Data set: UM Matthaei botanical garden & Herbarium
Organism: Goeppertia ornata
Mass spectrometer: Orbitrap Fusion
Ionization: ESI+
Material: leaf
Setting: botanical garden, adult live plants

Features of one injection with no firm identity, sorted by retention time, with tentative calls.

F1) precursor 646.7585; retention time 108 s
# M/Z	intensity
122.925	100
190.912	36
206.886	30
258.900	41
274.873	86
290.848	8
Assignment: Reads as inorganic or metal-containing ion.

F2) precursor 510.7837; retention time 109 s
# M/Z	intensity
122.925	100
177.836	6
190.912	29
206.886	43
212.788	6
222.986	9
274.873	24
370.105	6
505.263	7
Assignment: Reads as inorganic or metal-containing ion.

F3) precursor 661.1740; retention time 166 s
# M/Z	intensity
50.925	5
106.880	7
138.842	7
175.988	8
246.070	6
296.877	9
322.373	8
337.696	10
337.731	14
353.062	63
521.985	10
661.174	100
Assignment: Tentative composition C29H34NaO16+.

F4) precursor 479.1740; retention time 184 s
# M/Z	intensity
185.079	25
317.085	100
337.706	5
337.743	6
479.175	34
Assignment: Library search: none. Ranked ion formulas (unconfirmed): C18H32NaO13+ 0.52. If right, neutral C18H32O13, [M+Na]+. Assuming C18H32NaO13+: assigned ions: 317.085 C11H18NaO9+, 185.079 C7H14NaO4+.

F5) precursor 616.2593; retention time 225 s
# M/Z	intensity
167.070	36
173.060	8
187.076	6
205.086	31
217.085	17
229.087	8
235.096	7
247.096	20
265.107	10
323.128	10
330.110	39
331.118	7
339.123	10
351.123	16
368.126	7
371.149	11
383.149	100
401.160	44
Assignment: Likely formula C28H38O14 ([M+NH4]+, ion C28H42NO14+). Much of the strong signal is not assigned to this ion.

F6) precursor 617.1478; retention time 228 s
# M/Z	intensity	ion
377.063	4	C19H14NaO7+
384.152	5
407.074	4	C20H16NaO8+
437.085	5	C21H18NaO9+
461.086	4	C25H17O9+
479.095	21	C23H20NaO10+
491.094	7
497.106	30	C23H22NaO11+
509.105	27	C24H22NaO11+
521.103	8
527.116	19	C24H24NaO12+ loss of C3H6O3
563.115	11
581.127	30
599.137	100	C27H28NaO14+ loss of H2O
617.148	70	precursor
Assignment: Likely Vicenin 2, O=c1cc(-c2ccc(O)cc2)oc2c(C3OC(CO)C(O)C(O)C3O)c(O)c(C3OC(CO)C(O)C(O)C3O)c(O)c12 (C27H30O15, [M+Na]+). Class: Flavonoids.
Candidates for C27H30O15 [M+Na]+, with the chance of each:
- Vicenin 2, O=c1cc(-c2ccc(O)cc2)oc2c(C3OC(CO)C(O)C(O)C3O)c(O)c(C3OC(CO)C(O)C(O)C3O)c(O)c12, p=0.83
- O=c1c(-c2ccc(O)cc2)coc2c(C3OC(CO)C(O)C(O)C3O)c(O)c(C3OC(CO)C(O)C(O)C3O)c(O)c12, p=0.04
- not listed, p=0.13

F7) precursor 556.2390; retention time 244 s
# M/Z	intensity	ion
119.049	26	C8H7O+
131.049	14	C9H7O+
137.060	100	C8H9O2+
147.044	23	C9H7O2+
149.060	10	C9H9O2+
151.075	43	C9H11O2+
161.060	46	C10H9O2+
162.067	11	C10H10O2+•
163.075	23	C10H11O2+
175.075	37	C11H11O2+
179.070	60	C10H11O3+
187.075	19	C12H11O2+
193.086	13	C11H13O3+
205.086	33	C12H13O3+
279.100	10
309.112	26
311.127	14
341.138	12
Assignment: Tentatively COc1cc(C(OC2OC(CO)C(O)C(O)C2O)C(CO)Oc2ccc(C=CCO)cc2OC)ccc1O or a related isomer (C26H34O12, [M+NH4]+).
Candidates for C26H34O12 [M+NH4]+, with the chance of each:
- Citrusin A, COc1cc(C=CCO)ccc1OC(CO)C(O)c1ccc(OC2OC(CO)C(O)C(O)C2O)c(OC)c1, p=0.30
- COc1ccc(C(OC2OC(CO)C(O)C(O)C2O)C(CO)Oc2ccc(C=CCO)cc2OC)cc1O, p=0.13
- COc1cc(C(OC2OC(CO)C(O)C(O)C2O)C(CO)Oc2ccc(C=CCO)cc2OC)ccc1O, p=0.11
- COc1cc(C(O)C(CO)Oc2ccc(C=CCOC3OC(CO)C(O)C(O)C3O)cc2OC)ccc1O, p=0.07
- COc1cc(C(O)C(COC2OC(CO)C(O)C(O)C2O)Oc2ccc(C=CCO)cc2OC)ccc1O, p=0.07
- not listed, p=0.32

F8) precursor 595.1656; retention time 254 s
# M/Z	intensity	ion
307.059	24
325.071	34	C18H13O6+
337.070	26	C19H13O6+
379.082	23
391.081	41
409.091	68
421.091	52
427.102	34	C22H19O9+
439.102	100
457.113	38	C23H21O10+
463.102	20	C25H19O9+
481.114	52	C25H21O10+
493.114	21	C26H21O10+
505.112	25
511.124	19	C26H23O11+ loss of CH8O4
523.124	43	C27H23O11+ loss of H8O4
541.133	56	C27H25O12+ loss of 3 H2O
559.144	47	C27H27O13+ loss of 2 H2O
Assignment: Composition C27H31O15+; not identified further.

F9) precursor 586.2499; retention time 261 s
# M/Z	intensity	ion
93.034	6	C6H5O+
121.065	5	C8H9O+
131.049	6	C9H7O+
137.060	9	C8H9O2+
149.060	18	C9H9O2+
153.091	8	C9H13O2+
163.075	20	C10H11O2+
177.054	25	C10H9O3+
181.086	23	C10H13O3+
209.081	100	C11H13O4+
339.124	4
Assignment: Tentatively Citrusin B, COc1cc(C(O)C(CO)Oc2c(OC)cc(C=CCO)cc2OC)ccc1OC1OC(CO)C(O)C(O)C1O or a related isomer (C27H36O13, [M+NH4]+).
Candidates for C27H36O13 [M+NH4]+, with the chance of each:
- Citrusin B, COc1cc(C(O)C(CO)Oc2c(OC)cc(C=CCO)cc2OC)ccc1OC1OC(CO)C(O)C(O)C1O, p=0.30
- Guaiacylglycerol beta-sinapyl ether 7-O-glucoside, COc1cc(C(OC2OC(CO)C(O)C(O)C2O)C(CO)Oc2c(OC)cc(C=CCO)cc2OC)ccc1O, p=0.11
- COc1cc(C(O)C(CO)Oc2c(OC)cc(C=CCOC3OC(CO)C(O)C(O)C3O)cc2OC)ccc1O, p=0.03
- not listed, p=0.56

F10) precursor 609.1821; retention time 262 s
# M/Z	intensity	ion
325.071	28	C18H13O6+
337.070	17
379.081	14
391.082	18
409.090	27
421.092	70
425.086	15
427.101	27
439.102	100
443.097	27	C22H19O10+
457.112	25
461.108	46	C22H21O11+
495.131	17	C26H23O10+
505.115	17	C27H21O10+
523.123	49	C27H23O11+ loss of CH10O4
541.134	72	C27H25O12+ loss of CH8O3
555.152	16	C28H27O12+ loss of 3 H2O
559.144	61	C27H27O13+ loss of CH6O2
Assignment: Likely formula C28H32O15 ([M+H]+, ion C28H33O15+).

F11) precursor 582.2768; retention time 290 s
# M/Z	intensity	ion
81.071	6	C6H9+
85.029	8	C4H5O2+
95.086	4	C7H11+
127.040	5	C6H7O3+
135.117	5	C10H15+
145.050	8	C6H9O4+
159.117	4	C12H15+
177.127	7	C12H17O+
187.112	15	C13H15O+
195.138	17	C12H19O2+
205.123	9	C13H17O2+
223.133	76	C13H19O3+
241.143	100	C13H21O4+
Assignment: Likely formula C25H40O14 ([M+NH4]+, ion C25H44NO14+). This ion alone may not settle the call.

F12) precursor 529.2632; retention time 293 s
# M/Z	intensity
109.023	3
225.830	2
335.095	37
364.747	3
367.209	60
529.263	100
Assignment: Composition C26H41O11+; not identified further. This scan alone may not settle the call.

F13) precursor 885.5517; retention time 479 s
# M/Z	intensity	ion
547.234	98	C33H31N4O4+
579.259	14	C34H35N4O5+
606.247	25	C35H34N4O6+•
607.255	100	C35H35N4O6+
857.558	6	C54H73N4O5+ loss of CO
885.553	13	precursor
Assignment: Tentatively Pheophytin-b, C=Cc1c(C)c2cc3nc(c4c5[nH]c(cc6nc(cc1[nH]2)C(C=O)=C6CC)c(C)c5C(=O)C4C(=O)OC)C(CCC(=O)OCC=C(C)CCCC(C)CCCC(C)CCCC(C)C)C3C or a related isomer (C55H72N4O6, [M+H]+). Class: Tetrapyrroles and derivatives.
Candidates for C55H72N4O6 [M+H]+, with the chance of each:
- Pheophytin-b, C=Cc1c(C)c2cc3nc(c4c5[nH]c(cc6nc(cc1[nH]2)C(C=O)=C6CC)c(C)c5C(=O)C4C(=O)OC)C(CCC(=O)OCC=C(C)CCCC(C)CCCC(C)CCCC(C)C)C3C, p=0.67
- not listed, p=0.33

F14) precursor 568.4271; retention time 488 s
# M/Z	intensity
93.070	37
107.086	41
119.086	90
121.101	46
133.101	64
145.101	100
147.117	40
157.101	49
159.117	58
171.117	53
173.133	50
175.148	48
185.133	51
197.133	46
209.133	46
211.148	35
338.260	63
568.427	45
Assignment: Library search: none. No formula scored well. By mass alone: 173.133 C13H17+, 171.117 C13H15+, 159.117 C12H15+, 157.101 C12H13+, 147.117 C11H15+, 145.101 C11H13+, 133.101 C10H13+, 121.101 C9H13+, 119.086 C9H11+, 107.086 C8H11+, 93.070 C7H9+.

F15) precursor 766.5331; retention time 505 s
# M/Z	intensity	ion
57.071	13	C4H9+
71.086	31	C5H11+
85.102	23	C6H13+
87.045	29	C4H7O2+
89.060	100	C4H9O2+
121.065	9	C8H9O+
131.070	11	C6H11O3+
133.086	84	C6H13O3+
147.081	8	C10H11O+
165.091	9	C10H13O2+
177.112	24	C8H17O4+
184.073	11	C9H12O4+•
195.003	7
236.149	7	C10H22NO5+
247.206	26	C17H27O+
291.232	36	C19H31O2+
501.399	14
502.401	14
Assignment: Tentatively CCCCCCCCCc1ccc(OCCOCCOCCOCCOCCOCCOCCOCCOCCOCCOCCOCCO)cc1 or a related isomer (C39H72O13, [M+NH4]+).
Candidates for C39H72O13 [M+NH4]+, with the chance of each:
- CCCCCCCCCc1ccc(OCCOCCOCCOCCOCCOCCOCCOCCOCCOCCOCCOCCO)cc1, p=0.33
- CCCCCCC(C)(C)c1ccc(OCCOCCOCCOCCOCCOCCOCCOCCOCCOCCOCCOCCO)cc1, p=0.04
- not listed, p=0.63

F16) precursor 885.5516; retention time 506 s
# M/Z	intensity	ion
547.234	95	C33H31N4O4+
579.260	13	C34H35N4O5+
606.247	25	C35H34N4O6+•
607.255	100	C35H35N4O6+
857.557	7	C54H73N4O5+ loss of CO
885.552	12	precursor
Assignment: Tentatively Pheophytin-b, C=Cc1c(C)c2cc3nc(c4c5[nH]c(cc6nc(cc1[nH]2)C(C=O)=C6CC)c(C)c5C(=O)C4C(=O)OC)C(CCC(=O)OCC=C(C)CCCC(C)CCCC(C)CCCC(C)C)C3C or a related isomer (C55H72N4O6, [M+H]+). Class: Tetrapyrroles and derivatives.
Candidates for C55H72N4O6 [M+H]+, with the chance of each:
- Pheophytin-b, C=Cc1c(C)c2cc3nc(c4c5[nH]c(cc6nc(cc1[nH]2)C(C=O)=C6CC)c(C)c5C(=O)C4C(=O)OC)C(CCC(=O)OCC=C(C)CCCC(C)CCCC(C)CCCC(C)C)C3C, p=0.67
- not listed, p=0.33

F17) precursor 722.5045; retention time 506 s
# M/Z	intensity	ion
57.071	11	C4H9+
71.086	32	C5H11+
85.102	21	C6H13+
87.045	23	C4H7O2+
89.060	100	C4H9O2+
121.065	10	C8H9O+
131.070	12	C6H11O3+
133.086	80	C6H13O3+
147.081	8	C10H11O+
165.091	11	C10H13O2+
175.096	6	C8H15O4+
177.112	26	C8H17O4+
191.107	5	C12H15O2+
247.205	25	C17H27O+
273.221	5	C19H29O+
291.232	43	C19H31O2+
335.259	8	C21H35O3+
722.504	5	precursor
Assignment: Tentatively CCCCCCCCCc1ccc(OCCOCCOCCOCCOCCOCCOCCOCCOCCOCCOCCO)cc1 or a related isomer (C37H68O12, [M+NH4]+). Class: Phenol ethers.
Candidates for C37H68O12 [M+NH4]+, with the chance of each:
- CCCCCCCCCc1ccc(OCCOCCOCCOCCOCCOCCOCCOCCOCCOCCOCCO)cc1, p=0.37
- CCCCCCC(C)(C)c1ccc(OCCOCCOCCOCCOCCOCCOCCOCCOCCOCCOCCO)cc1, p=0.11
- CCC(C)CCC(CC)c1ccc(OCCOCCOCCOCCOCCOCCOCCOCCOCCOCCOCCO)cc1, p=0.06
- not listed, p=0.46

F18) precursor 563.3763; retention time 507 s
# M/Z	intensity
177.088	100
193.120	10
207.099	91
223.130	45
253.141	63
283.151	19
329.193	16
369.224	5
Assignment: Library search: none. No formula scored well.

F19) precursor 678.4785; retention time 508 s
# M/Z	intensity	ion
57.071	13	C4H9+
71.086	30	C5H11+
85.102	20	C6H13+
87.045	23	C4H7O2+
89.060	100	C4H9O2+
121.065	10	C8H9O+
131.070	10	C6H11O3+
133.086	84	C6H13O3+
147.080	8	C10H11O+
165.091	13	C10H13O2+
175.097	5	C8H15O4+
177.112	25	C8H17O4+
209.117	5	C12H17O3+
247.206	25	C17H27O+
273.221	5	C19H29O+
291.232	40	C19H31O2+
335.256	5
661.454	6	C35H65O11+ loss of NH3
Assignment: Tentatively CCCCCCCCCc1ccc(OCCOCCOCCOCCOCCOCCOCCOCCOCCOCCO)cc1 or a related isomer (C35H64O11, [M+NH4]+). Class: Phenol ethers.
Candidates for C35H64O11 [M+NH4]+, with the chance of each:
- CCCCCCCCCc1ccc(OCCOCCOCCOCCOCCOCCOCCOCCOCCOCCO)cc1, p=0.18
- CCCCCCC(C)(C)c1ccc(OCCOCCOCCOCCOCCOCCOCCOCCOCCOCCO)cc1, p=0.14
- CC(C)CC(C)CC(C)c1ccc(OCCOCCOCCOCCOCCOCCOCCOCCOCCOCCO)cc1, p=0.06
- not listed, p=0.62
